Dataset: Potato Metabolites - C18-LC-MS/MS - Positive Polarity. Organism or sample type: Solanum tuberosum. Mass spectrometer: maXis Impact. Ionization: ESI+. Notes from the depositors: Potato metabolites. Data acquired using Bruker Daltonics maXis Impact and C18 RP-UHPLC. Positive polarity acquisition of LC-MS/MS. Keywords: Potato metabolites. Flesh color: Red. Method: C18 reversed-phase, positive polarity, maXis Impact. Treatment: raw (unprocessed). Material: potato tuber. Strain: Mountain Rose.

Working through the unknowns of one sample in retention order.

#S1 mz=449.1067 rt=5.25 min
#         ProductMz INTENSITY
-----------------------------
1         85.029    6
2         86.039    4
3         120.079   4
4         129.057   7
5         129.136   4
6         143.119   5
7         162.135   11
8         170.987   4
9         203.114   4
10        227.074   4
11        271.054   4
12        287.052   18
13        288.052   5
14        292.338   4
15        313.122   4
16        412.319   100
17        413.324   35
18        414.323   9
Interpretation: Composition C21H21O11+; not identified further. This scan alone may not settle the call. Some main peaks are unassigned, so the spectrum may be mixed.

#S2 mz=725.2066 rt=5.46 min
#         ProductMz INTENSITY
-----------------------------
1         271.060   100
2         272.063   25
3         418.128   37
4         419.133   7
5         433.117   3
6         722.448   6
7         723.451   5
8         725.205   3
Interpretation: Best ion formula, uncertain: C36H37O16+. Likely class: Flavonoids.
Candidates for C36H37O16 [M]+, with the chance of each: Pelargonidin 3-(4'''-p-coumarylrutinoside), CC1OC(OCC2OC(Oc3cc4c(O)cc(O)cc4[o+]c3-c3ccc(O)cc3)C(O)C(O)C2O)C(O)C(O)C1OC(=O)C=Cc1ccc(O)cc1: 0.21 | something else: 0.79
Peak formulas, by exact mass: 271.060 C15H11O5+ | 418.128 C21H22O9+• | 725.205 C36H37O16+ (precursor)

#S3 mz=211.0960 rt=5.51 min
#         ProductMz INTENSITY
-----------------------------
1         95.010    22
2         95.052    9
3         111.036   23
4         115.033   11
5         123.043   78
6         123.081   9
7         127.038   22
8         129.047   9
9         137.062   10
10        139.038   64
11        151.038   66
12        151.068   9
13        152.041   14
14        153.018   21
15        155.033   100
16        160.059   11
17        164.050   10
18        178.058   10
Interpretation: Best ion formula, uncertain: C11H15O4+. This spectrum alone may not be enough to confirm it.

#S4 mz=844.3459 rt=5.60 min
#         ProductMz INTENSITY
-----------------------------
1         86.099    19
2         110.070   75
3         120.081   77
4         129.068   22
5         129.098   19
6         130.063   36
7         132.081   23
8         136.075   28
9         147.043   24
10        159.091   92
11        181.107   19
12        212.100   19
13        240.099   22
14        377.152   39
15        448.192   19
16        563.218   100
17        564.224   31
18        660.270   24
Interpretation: Low-mass fragments fit 159.091 C10H11N2+, 132.081 C9H10N+, 120.081 C8H10N+, 110.070 C5H8N3+. Commonly read as 159.091 (tryptophan immonium), 120.081 (phenylalanine immonium), 110.070 (histidine immonium), though other structures fit. No formula scored well. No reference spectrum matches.

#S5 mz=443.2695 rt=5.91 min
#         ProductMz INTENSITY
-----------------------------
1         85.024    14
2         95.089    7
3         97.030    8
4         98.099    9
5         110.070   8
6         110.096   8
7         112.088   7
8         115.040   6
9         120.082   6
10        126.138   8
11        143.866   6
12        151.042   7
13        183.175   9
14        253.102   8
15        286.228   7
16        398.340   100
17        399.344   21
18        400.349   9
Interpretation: Low-mass fragments fit 115.040 C5H7O3+, 110.096 C7H12N+. No formula scored well. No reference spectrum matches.

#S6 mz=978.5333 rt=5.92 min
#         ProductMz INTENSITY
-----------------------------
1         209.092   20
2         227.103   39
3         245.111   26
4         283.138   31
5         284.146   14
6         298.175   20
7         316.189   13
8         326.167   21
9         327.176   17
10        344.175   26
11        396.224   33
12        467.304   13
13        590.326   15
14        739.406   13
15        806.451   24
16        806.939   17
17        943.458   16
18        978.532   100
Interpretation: No formula scored well. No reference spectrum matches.

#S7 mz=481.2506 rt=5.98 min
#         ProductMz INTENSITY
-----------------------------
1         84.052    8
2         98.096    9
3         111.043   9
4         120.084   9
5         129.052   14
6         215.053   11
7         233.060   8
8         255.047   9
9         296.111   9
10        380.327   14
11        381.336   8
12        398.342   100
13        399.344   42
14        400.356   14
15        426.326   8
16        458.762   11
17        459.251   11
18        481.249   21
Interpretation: Low-mass fragments fit 98.096 C6H12N+. No formula scored well. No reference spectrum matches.

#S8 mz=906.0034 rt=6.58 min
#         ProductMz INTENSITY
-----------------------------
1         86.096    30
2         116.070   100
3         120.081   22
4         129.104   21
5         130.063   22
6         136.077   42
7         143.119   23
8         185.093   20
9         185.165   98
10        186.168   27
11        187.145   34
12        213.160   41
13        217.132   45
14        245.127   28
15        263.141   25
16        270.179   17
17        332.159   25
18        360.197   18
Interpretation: Low-mass fragments fit 143.119 C7H15N2O+, 120.081 C8H10N+, 116.070 C5H10NO2+, 86.096 C5H12N+. Commonly read as 120.081 (phenylalanine immonium), 86.096 (leucine or isoleucine immonium), though other structures fit. No formula scored well. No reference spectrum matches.

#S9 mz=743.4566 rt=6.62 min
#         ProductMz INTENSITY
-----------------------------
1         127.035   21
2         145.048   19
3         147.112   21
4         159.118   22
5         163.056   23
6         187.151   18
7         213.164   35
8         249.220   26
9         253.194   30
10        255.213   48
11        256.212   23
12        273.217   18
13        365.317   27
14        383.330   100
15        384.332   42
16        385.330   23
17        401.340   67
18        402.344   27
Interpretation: Low-mass fragments fit 159.118 C12H15+. No formula scored well. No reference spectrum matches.
